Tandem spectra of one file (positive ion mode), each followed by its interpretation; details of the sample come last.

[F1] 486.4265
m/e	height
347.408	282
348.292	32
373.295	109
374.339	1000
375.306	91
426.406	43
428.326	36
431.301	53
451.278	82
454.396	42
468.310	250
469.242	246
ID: Ranked ion formulas (unconfirmed): C32H56NO2+ (32% of fragment height). Elutes at 727 s.

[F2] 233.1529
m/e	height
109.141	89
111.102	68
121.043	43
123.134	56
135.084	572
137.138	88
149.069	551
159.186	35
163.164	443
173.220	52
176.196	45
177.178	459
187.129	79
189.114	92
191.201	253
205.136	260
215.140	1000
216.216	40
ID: Likely formula C15H20O2 ([M+H]+, ion C15H21O2+). Some main peaks are unassigned, so the spectrum may be mixed. Elutes at 767 s.

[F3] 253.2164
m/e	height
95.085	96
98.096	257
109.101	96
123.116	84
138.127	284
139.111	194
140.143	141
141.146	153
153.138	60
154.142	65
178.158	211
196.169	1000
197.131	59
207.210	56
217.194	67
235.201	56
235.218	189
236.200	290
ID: Best ion formula, uncertain: C16H29O2+. The call may need more than this one scan. Elutes at 741 s.

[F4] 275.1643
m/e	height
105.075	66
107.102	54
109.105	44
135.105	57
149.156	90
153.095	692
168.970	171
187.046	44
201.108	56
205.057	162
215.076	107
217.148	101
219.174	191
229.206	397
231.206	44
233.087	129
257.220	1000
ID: Ion formula C17H23O3+; adduct and structure open. This scan alone may not settle the call. Some main peaks are unassigned, so the spectrum may be mixed. Elutes at 701 s.

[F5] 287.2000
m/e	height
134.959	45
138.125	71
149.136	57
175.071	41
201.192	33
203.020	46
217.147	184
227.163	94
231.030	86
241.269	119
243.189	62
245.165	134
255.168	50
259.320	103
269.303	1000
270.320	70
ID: Ion formula C19H27O2+; adduct and structure open. This scan alone may not settle the call. Some main peaks are unassigned, so the spectrum may be mixed. Elutes at 692 s.

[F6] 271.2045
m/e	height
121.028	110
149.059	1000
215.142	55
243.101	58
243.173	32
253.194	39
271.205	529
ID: Best ion formula, uncertain: C19H27O+. Elutes at 692 s.

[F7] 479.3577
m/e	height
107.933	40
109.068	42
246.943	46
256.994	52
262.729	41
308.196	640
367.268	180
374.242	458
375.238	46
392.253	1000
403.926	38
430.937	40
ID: Ranked ion formulas (unconfirmed): C26H47N4O4+ (68% of fragment height). Elutes at 683 s.

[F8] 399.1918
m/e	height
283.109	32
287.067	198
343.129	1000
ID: Mass differences fit C4H8 to 343.129. Ranked ion formulas (unconfirmed): C20H32O6P+ (100% of fragment height). Elutes at 750 s.

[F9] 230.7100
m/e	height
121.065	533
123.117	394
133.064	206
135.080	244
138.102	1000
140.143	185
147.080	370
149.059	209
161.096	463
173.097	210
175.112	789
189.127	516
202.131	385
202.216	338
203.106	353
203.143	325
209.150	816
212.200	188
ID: Unknown. Elutes at 705 s.

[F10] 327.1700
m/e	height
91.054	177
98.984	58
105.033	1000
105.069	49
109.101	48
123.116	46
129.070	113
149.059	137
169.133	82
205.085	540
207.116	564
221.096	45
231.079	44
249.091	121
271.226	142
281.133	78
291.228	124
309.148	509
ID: Low-mass fragments fit 129.070 C10H9+, 91.054 C7H7+. Ranked ion formulas (unconfirmed): C19H23N2O3+ (69% of fragment height). Elutes at 713 s.

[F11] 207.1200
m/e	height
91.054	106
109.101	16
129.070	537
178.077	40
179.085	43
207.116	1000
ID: Low-mass fragments fit 91.054 C7H7+. Ranked ion formulas (unconfirmed): C13H19S+ (54% of fragment height). Elutes at 706 s.

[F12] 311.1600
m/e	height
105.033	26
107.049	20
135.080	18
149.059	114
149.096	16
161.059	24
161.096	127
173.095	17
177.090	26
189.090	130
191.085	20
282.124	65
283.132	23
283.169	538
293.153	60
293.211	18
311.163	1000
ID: Fragment formulas: 283.169 C19H23O2+, 189.090 C12H13O2+, 161.096 C11H13O+. Best ion formula, uncertain: C20H23O3+. (p = 0.80). Elutes at 700 s.

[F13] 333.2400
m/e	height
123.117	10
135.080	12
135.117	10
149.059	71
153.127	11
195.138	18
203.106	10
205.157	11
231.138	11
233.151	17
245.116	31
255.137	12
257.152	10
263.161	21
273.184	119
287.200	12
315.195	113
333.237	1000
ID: Mass differences fit C2H6O to 287.200. Low-mass fragments fit 135.117 C10H15+, 123.117 C9H15+. Elutes at 760 s.

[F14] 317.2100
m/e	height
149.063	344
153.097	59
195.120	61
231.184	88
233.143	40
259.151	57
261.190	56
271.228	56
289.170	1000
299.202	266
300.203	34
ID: Likely formula C20H28O3 ([M+H]+, ion C20H29O3+). Some main peaks are unassigned, so the spectrum may be mixed. Elutes at 726 s.

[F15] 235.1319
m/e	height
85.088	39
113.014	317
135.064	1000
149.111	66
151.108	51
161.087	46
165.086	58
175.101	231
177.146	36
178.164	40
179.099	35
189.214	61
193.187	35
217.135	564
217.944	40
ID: Ion formula C14H19O3+; adduct and structure open. This scan alone may not settle the call. Some main peaks are unassigned, so the spectrum may be mixed. Elutes at 711 s.

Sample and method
Source: Homo sapiens
Acquired on: LTQ Orbitrap Velos
Treatment: mock infection
Material: primary human airway epithelial cells
Time: 48 h
Method: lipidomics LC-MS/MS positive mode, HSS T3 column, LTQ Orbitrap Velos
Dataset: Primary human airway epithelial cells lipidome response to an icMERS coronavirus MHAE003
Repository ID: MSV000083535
